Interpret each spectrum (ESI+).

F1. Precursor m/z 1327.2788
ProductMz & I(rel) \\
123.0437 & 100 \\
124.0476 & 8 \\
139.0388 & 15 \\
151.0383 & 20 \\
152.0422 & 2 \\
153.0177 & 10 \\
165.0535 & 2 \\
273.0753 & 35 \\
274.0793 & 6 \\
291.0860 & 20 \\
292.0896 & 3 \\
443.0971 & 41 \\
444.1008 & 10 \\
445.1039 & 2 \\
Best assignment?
By mass alone: 139.0388 C7H7O3+, 123.0437 C7H7O2+. Formula: undetermined. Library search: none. Eluted at 223 s.

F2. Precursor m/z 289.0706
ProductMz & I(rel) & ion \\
91.0549 & 6 & C7H7+ \\
119.0505 & 9 &  \\
121.0275 & 7 & C7H5O2+ \\
139.0383 & 100 & C7H7O3+ \\
147.0444 & 18 & C9H7O2+ \\
151.0375 & 17 &  \\
163.0396 & 23 & C9H7O3+ \\
180.9810 & 5 &  \\
205.0487 & 7 & C11H9O4+ loss of C4H4O2 \\
230.0928 & 7 &  \\
239.0262 & 5 &  \\
257.0319 & 10 &  \\
287.0547 & 22 &  \\
289.0695 & 8 & precursor \\
Best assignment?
The ion is C15H13O6+. Likely class: Flavonoids. This scan alone may not settle the call. Confidence 0.98. Eluted at 248 s.
Chance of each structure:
30% Epigallocatechin, Oc1cc(O)c2c(c1)OC(c1cc(O)c(O)c(O)c1)C(O)C2 as [M+H-H2O]+
5% O=C1C=CC(C2Oc3cc(O)cc(O)c3CC2O)=CC1=O as [M+H]+
65% none of these

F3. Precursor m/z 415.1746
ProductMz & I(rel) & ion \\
137.0596 & 66 & C8H9O2+ \\
151.0733 & 21 &  \\
161.0586 & 16 & C10H9O2+ \\
198.0670 & 18 & C13H10O2+• \\
199.0759 & 15 & C13H11O2+ \\
213.0907 & 50 & C14H13O2+ \\
215.1076 & 17 &  \\
225.0920 & 31 &  \\
243.1005 & 43 & C15H15O3+ \\
273.1115 & 100 & C16H17O4+ \\
274.1151 & 22 &  \\
307.0993 & 20 &  \\
321.1100 & 17 & C20H17O4+ loss of C3H10O3 \\
397.1650 & 49 & C23H25O6+ loss of H2O \\
What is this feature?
C23H27O7+; most likely C23H26O7 as [M+H]+. No structure assigned. Confidence 0.84. Eluted at 259 s.

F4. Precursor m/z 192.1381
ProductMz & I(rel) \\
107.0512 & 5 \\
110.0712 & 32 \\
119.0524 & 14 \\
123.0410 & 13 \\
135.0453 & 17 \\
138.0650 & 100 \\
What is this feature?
Ion formula probably C12H18NO+. Much of the strong signal is not assigned to this ion. Eluted at 313 s.

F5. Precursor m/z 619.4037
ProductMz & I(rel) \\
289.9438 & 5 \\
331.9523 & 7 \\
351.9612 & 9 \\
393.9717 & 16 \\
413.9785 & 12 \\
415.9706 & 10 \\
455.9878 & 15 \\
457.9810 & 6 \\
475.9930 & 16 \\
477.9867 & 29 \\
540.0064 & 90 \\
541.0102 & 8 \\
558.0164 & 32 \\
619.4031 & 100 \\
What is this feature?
Ion formula probably C30H60NaO11+. Much of the strong signal is not assigned to this ion. Eluted at 449 s.

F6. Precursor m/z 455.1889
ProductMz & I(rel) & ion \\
139.0382 & 37 & C7H7O3+ \\
140.0444 & 2 &  \\
151.0382 & 2 &  \\
153.0205 & 9 &  \\
163.0353 & 1 &  \\
239.0450 & 1 &  \\
239.0888 & 100 & C10H16NaO5+ \\
240.0925 & 13 &  \\
241.0952 & 2 &  \\
289.0693 & 2 &  \\
What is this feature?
Ion formula probably C20H32NaO10+. Confidence 0.69. Eluted at 210 s.

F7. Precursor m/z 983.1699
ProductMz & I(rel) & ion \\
319.0427 & 12 & C13H12NaO8+ \\
320.0483 & 3 &  \\
341.0212 & 5 &  \\
503.0796 & 100 &  \\
504.0848 & 20 &  \\
505.0865 & 6 &  \\
What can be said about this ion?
Ion formula probably C42H40NaO26+. Confidence 0.50. Eluted at 214 s.

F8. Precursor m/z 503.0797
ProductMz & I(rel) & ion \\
131.0497 & 20 & C9H7O+ \\
137.0590 & 30 & C8H9O2+ \\
163.0387 & 28 & C9H7O3+ \\
163.0748 & 24 & C10H11O2+ \\
185.0429 & 31 &  \\
319.0448 & 39 & C15H11O8+ \\
320.0452 & 12 &  \\
340.0175 & 58 & C15H9NaO8+• \\
341.0258 & 45 & C15H10NaO8+ \\
375.0033 & 19 &  \\
393.0130 & 47 &  \\
411.0235 & 81 &  \\
412.0260 & 20 &  \\
503.0811 & 100 & precursor \\
What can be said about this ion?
The ion is C21H20NaO13+. Confidence 1.00. Eluted at 214 s.

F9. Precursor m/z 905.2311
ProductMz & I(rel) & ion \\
123.0433 & 8 & C7H7O2+ \\
127.0388 & 7 & C6H7O3+ \\
139.0387 & 71 & C7H7O3+ \\
147.0441 & 100 & C9H7O2+ \\
148.0470 & 7 &  \\
151.0379 & 15 & C8H7O3+ \\
287.0554 & 27 & C15H11O6+ \\
289.0705 & 19 & C15H13O6+ \\
291.0840 & 11 &  \\
303.0483 & 15 & C15H11O7+ \\
309.0962 & 30 & C15H17O7+ \\
310.1017 & 7 &  \\
405.0989 & 9 &  \\
433.1100 & 12 &  \\
Best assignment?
Ion formula probably C41H45O23+. Confidence 0.78. Eluted at 249 s.

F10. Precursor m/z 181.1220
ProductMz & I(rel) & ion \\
79.0547 & 19 & C6H7+ \\
91.0546 & 59 & C7H7+ loss of C4H10O2 \\
93.0692 & 60 & C7H9+ loss of C4H8O2 \\
105.0707 & 68 &  \\
107.0861 & 96 & C8H11+ loss of C3H6O2 \\
119.0856 & 34 & C9H11+ loss of C2H6O2 \\
120.0901 & 19 &  \\
121.0660 & 23 &  \\
121.1016 & 60 & C9H13+ loss of C2H4O2 \\
130.0762 & 17 &  \\
135.1163 & 100 & C10H15+ loss of CH2O2 \\
145.1005 & 40 & C11H13+ loss of 2 H2O \\
163.1122 & 39 & C11H15O+ loss of H2O \\
181.1211 & 31 & precursor \\
Which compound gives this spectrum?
[M+H]+ of C11H16O2, probably Dihydroactinidiolide, CC1(C)CCCC2(C)OC(=O)C=C12. Likely class: Benzofurans. Confidence 0.80. Eluted at 309 s.
Chance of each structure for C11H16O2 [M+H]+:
80% Dihydroactinidiolide, CC1(C)CCCC2(C)OC(=O)C=C12
20% none of these

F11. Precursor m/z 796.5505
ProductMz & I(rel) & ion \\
124.9989 & 4 &  \\
137.0601 & 2 &  \\
184.0726 & 100 & C5H15NO4P+ \\
185.0748 & 5 &  \\
277.1786 & 9 & C17H25O3+ \\
613.4485 & 14 & C41H59NO3+• \\
659.4852 & 8 &  \\
778.5388 & 15 & C44H77NO8P+ loss of H2O \\
779.5372 & 8 &  \\
780.5475 & 2 &  \\
Which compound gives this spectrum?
Likely the lipid PC 36:5;O (C44H78NO9P, [M+H]+). Confidence 0.86. Eluted at 535 s.

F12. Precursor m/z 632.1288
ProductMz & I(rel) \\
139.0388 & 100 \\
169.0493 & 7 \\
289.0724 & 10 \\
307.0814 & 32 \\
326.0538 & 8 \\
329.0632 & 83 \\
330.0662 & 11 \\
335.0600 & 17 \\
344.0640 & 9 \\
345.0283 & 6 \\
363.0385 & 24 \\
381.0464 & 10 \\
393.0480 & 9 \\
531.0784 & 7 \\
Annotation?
By mass alone: 169.0493 C8H9O4+, 139.0388 C7H7O3+. Formula: undetermined. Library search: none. Eluted at 89 s.

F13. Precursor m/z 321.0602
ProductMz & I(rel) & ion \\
121.0273 & 15 & C7H5O2+ \\
139.0385 & 58 & C7H7O3+ \\
149.0228 & 67 & C8H5O3+ \\
150.0283 & 13 &  \\
151.0376 & 9 &  \\
153.0180 & 100 & C7H5O4+ \\
167.0336 & 13 & C8H7O4+ \\
173.0601 & 11 & C11H9O2+ \\
195.0296 & 8 &  \\
201.0552 & 14 & C12H9O3+ \\
229.0500 & 38 & C13H9O4+ loss of C2H4O4 \\
247.0598 & 69 & C13H11O5+ loss of C2H2O3 \\
257.0443 & 14 & C14H9O5+ loss of CH2O2 + H2O \\
275.0538 & 23 & C14H11O6+ loss of CH2O2 \\
Best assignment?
[M+H]+ of C15H12O8; best candidate, uncertain: Dihydromyricetin, O=C1c2c(O)cc(O)cc2OC(c2cc(O)c(O)c(O)c2)C1O. Likely class: Flavonoids. Confidence 0.65. Eluted at 171 s.
Chance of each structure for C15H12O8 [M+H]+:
65% Dihydromyricetin, O=C1c2c(O)cc(O)cc2OC(c2cc(O)c(O)c(O)c2)C1O
15% O=C1C(O)c2c(O)cc(O)cc2OC1c1ccc(O)c(O)c1O
5% O=C1c2c(O)cc(O)cc2OC(c2cc(O)c(O)cc2O)C1O
5% O=C1c2c(O)cc(O)cc2OC(c2c(O)cc(O)cc2O)C1O
10% none of these

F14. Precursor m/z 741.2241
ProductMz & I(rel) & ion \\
85.0293 & 3 &  \\
127.0386 & 2 &  \\
139.0383 & 2 &  \\
287.0547 & 100 & C15H11O6+ \\
288.0589 & 17 &  \\
289.0617 & 3 &  \\
433.1131 & 44 & C21H21O10+ \\
434.1158 & 10 &  \\
435.1172 & 2 &  \\
Best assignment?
[M+H]+ of C33H40O19; a weak lead is CC1OC(Oc2c(-c3ccc(O)cc3)oc3cc(OC4OC(CO)C(O)C(O)C4OC4OC(C)C(O)C(O)C4O)cc(O)c3c2=O)C(O)C(O)C1O or something close to it. Likely class: Flavonoids. Confidence 0.53. Eluted at 231 s.
Chance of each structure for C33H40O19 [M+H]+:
13% CC1OC(Oc2cc(O)c3c(=O)c(OC4OC(C)C(O)C(O)C4OC4OC(CO)C(O)C(O)C4O)c(-c4ccc(O)cc4)oc3c2)C(O)C(O)C1O
13% CC1OC(Oc2cc(O)c3c(=O)c(OC4OC(C)C(OC5OC(CO)C(O)C(O)C5O)C(O)C4O)c(-c4ccc(O)cc4)oc3c2)C(O)C(O)C1O
8% Kaempferol-3-Glucoside-2''-Rhamnoside-7-Rhamnoside, CC1OC(Oc2cc(O)c3c(=O)c(OC4OC(CO)C(O)C(O)C4OC4OC(C)C(O)C(O)C4O)c(-c4ccc(O)cc4)oc3c2)C(O)C(O)C1O
8% CC1OC(Oc2c(-c3ccc(O)cc3)oc3cc(OC4OC(CO)C(O)C(O)C4OC4OC(C)C(O)C(O)C4O)cc(O)c3c2=O)C(O)C(O)C1O
58% none of these

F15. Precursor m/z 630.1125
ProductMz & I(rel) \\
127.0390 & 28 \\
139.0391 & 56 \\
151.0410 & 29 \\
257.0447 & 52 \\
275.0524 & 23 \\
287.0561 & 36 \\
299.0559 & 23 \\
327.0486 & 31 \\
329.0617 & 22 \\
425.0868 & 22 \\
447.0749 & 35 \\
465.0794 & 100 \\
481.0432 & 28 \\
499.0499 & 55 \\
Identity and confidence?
By mass alone: 139.0391 C7H7O3+, 127.0390 C6H7O3+. Formula: undetermined. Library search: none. Eluted at 49 s.

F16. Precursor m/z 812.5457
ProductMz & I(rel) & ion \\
184.0728 & 100 & C5H15NO4P+ \\
185.0744 & 10 &  \\
776.5313 & 17 &  \\
777.5402 & 5 &  \\
What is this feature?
Ion formula probably C44H79NO10P+. This scan alone may not settle the call. Confidence 0.80. Eluted at 467 s.

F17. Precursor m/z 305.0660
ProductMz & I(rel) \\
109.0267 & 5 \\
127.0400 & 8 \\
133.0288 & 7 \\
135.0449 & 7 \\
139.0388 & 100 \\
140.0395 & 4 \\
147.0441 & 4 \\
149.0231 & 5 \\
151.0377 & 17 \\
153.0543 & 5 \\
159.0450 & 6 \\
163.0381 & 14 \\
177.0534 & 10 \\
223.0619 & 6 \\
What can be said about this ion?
By mass alone: 153.0543 C8H9O3+, 139.0388 C7H7O3+. Formula: undetermined. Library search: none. Eluted at 49 s.

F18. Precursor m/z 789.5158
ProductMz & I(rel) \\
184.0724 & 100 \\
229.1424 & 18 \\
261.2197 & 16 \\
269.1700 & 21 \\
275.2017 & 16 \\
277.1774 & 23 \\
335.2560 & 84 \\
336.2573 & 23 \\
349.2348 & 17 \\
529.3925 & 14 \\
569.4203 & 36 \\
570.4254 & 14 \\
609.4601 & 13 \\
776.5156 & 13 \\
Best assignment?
Formula: undetermined. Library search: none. Eluted at 520 s.

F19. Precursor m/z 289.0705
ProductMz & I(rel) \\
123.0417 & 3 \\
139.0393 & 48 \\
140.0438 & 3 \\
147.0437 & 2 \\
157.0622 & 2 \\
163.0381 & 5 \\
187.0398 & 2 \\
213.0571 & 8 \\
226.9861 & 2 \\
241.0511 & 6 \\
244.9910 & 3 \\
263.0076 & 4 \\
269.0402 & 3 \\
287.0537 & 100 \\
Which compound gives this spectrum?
C15H13O6+; most likely C15H12O6 as [M+H]+. No structure assigned. Eluted at 204 s.

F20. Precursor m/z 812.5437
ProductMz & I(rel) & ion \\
184.0737 & 100 & C5H15NO4P+ \\
635.4621 & 9 & C34H68O8P+ \\
759.4475 & 5 &  \\
812.5357 & 8 & precursor \\
Annotation?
Likely the lipid PC 36:5;O2 (C44H78NO10P, [M+H]+). Confidence 0.82. Eluted at 540 s.

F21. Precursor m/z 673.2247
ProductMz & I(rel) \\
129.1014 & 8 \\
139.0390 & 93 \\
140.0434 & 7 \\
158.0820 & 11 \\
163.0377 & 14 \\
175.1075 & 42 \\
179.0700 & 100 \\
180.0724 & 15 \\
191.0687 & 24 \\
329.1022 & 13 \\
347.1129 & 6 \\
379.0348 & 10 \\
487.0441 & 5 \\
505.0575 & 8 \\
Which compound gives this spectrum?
By mass alone: 139.0390 C7H7O3+. Formula: undetermined. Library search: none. Eluted at 239 s.

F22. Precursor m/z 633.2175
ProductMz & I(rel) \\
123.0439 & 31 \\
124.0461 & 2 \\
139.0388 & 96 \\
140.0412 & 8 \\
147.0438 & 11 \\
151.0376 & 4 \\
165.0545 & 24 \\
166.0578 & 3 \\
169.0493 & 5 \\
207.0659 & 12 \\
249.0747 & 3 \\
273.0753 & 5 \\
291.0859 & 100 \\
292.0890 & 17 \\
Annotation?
By mass alone: 139.0388 C7H7O3+, 123.0439 C7H7O2+. Formula: undetermined. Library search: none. Eluted at 105 s.

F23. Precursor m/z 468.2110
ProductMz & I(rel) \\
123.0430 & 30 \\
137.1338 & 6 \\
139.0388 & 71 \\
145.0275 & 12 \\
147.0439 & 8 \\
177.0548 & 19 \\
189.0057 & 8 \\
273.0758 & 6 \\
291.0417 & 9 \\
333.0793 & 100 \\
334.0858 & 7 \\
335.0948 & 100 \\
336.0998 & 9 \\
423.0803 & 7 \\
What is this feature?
By mass alone: 139.0388 C7H7O3+. Formula: undetermined. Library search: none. Eluted at 275 s.

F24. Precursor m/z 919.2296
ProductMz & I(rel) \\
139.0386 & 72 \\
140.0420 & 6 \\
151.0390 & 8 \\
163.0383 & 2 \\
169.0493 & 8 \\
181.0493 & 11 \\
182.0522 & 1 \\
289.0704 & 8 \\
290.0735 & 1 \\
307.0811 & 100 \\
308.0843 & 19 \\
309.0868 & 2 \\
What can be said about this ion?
By mass alone: 169.0493 C8H9O4+, 139.0386 C7H7O3+. Formula: undetermined. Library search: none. Eluted at 87 s.

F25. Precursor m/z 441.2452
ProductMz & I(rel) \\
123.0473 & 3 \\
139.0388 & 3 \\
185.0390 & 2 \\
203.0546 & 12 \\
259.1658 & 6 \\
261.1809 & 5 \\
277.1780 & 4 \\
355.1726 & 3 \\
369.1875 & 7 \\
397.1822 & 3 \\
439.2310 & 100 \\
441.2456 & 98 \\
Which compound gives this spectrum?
C21H38NaO8+; most likely C21H38O8 as [M+Na]+. No structure assigned. Eluted at 264 s.

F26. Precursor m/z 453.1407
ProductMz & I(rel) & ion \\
123.0435 & 40 & C7H7O2+ \\
139.0389 & 100 & C7H7O3+ \\
140.0444 & 8 &  \\
147.0426 & 13 &  \\
151.0411 & 10 &  \\
165.0546 & 19 & C9H9O3+ \\
179.0723 & 5 &  \\
207.0668 & 16 &  \\
291.0886 & 29 &  \\
292.0911 & 5 &  \\
Annotation?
[M+H]+ of C21H24O11; a weak lead is Catechin 7-O-glucopyranoside, OCC1OC(Oc2cc(O)c3c(c2)OC(c2ccc(O)c(O)c2)C(O)C3)C(O)C(O)C1O or something close to it. Likely class: Flavonoids. Confidence 0.50. Eluted at 74 s.
Chance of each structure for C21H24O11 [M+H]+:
50% Catechin 7-O-glucopyranoside, OCC1OC(Oc2cc(O)c3c(c2)OC(c2ccc(O)c(O)c2)C(O)C3)C(O)C(O)C1O
17% Catechin-5-O-glucoside, OCC1OC(Oc2cc(O)cc3c2CC(O)C(c2ccc(O)c(O)c2)O3)C(O)C(O)C1O
7% Catechin 4'-O-glucopyranoside, OCC1OC(Oc2ccc(C3Oc4cc(O)cc(O)c4CC3O)cc2O)C(O)C(O)C1O
5% Catechin 3'-glucoside, OCC1OC(Oc2cc(C3Oc4cc(O)cc(O)c4CC3O)ccc2O)C(O)C(O)C1O
21% none of these

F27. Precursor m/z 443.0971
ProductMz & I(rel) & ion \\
139.0389 & 100 & C7H7O3+ \\
151.0379 & 7 & C8H7O3+ \\
179.0351 & 16 &  \\
191.0321 & 25 &  \\
203.0328 & 22 & C11H7O4+ \\
217.0494 & 8 & C12H9O4+ \\
233.0437 & 12 & C12H9O5+ \\
245.0438 & 18 & C13H9O5+ \\
257.0437 & 34 & C14H9O5+ \\
263.0552 & 8 & C13H11O6+ \\
271.0604 & 8 & C15H11O5+ \\
275.0549 & 23 & C14H11O6+ \\
287.0559 & 48 &  \\
299.0541 & 17 & C16H11O6+ \\
Identity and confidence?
C22H19O10+; most likely C22H18O10 as [M+H]+. No structure assigned. Likely class: Flavonoids. Confidence 0.83. Eluted at 49 s.
Chance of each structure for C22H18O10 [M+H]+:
4% O=C(c1cc(O)c(O)c(O)c1)C1(c2cc(O)cc(O)c2)Oc2cc(O)cc(O)c2CC1O
3% O=C(O)c1ccc(O)c(O)c1C1Cc2c(O)cc(O)cc2OC1c1cc(O)c(O)c(O)c1
3% O=C1C=C2OC(C(=O)c3cc(O)c(O)c(O)c3)(c3cc(O)c(O)c(O)c3)CCC2=C(O)C1
90% none of these

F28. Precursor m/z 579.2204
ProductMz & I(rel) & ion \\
107.0489 & 8 & C7H7O+ \\
137.0616 & 5 &  \\
139.0386 & 21 & C7H7O3+ \\
149.0571 & 2 & C7H10NaO2+ \\
151.0395 & 2 & C8H7O3+ \\
153.0179 & 22 & C7H5O4+ \\
154.0226 & 3 &  \\
159.0410 & 5 & C8H8NaO2+ \\
257.0781 & 12 & C13H14NaO4+ \\
367.1215 & 2 &  \\
382.1390 & 7 &  \\
383.1415 & 3 &  \\
577.2071 & 3 &  \\
579.2201 & 100 & precursor \\
Annotation?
Ion formula probably C30H36NaO10+. Confidence 0.70. Eluted at 259 s.

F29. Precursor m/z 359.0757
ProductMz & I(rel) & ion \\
257.0446 & 9 & C14H9O5+ \\
273.0389 & 11 & C14H9O6+ loss of C4H6O2 \\
285.0389 & 28 & C15H9O6+ loss of C3H6O2 \\
286.0103 & 16 &  \\
300.0642 & 9 &  \\
301.0326 & 25 & C15H9O7+ loss of C3H6O \\
313.0334 & 39 & C16H9O7+ loss of C2H6O \\
315.0482 & 10 & C16H11O7+ loss of C2H4O \\
328.0569 & 58 & C17H12O7+• \\
329.0292 & 54 & C16H9O8+ loss of C2H6 \\
343.0456 & 27 & C17H11O8+ loss of CH4 \\
344.0525 & 93 & C17H12O8+• \\
345.0570 & 13 &  \\
359.0755 & 100 & precursor \\
Identity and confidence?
[M+H]+ of C18H14O8; a weak lead is COc1cc2c(=O)oc3c(OC)c(OC)cc4c(=O)oc(c1OC)c2c34 or something close to it. Confidence 0.51. Eluted at 350 s.
Chance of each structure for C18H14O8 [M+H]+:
14% COc1cc2c(=O)oc3c(OC)c(OC)cc4c(=O)oc(c1OC)c2c34
86% none of these

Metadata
Source given for the study: food metagenome
Instrument: maXis
Preparation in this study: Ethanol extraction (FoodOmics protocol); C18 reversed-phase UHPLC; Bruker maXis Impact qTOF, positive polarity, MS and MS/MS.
Run details: method: C18 reversed-phase UHPLC, maXis Impact, positive mode; material: Green tea; extract: ethanol
Project: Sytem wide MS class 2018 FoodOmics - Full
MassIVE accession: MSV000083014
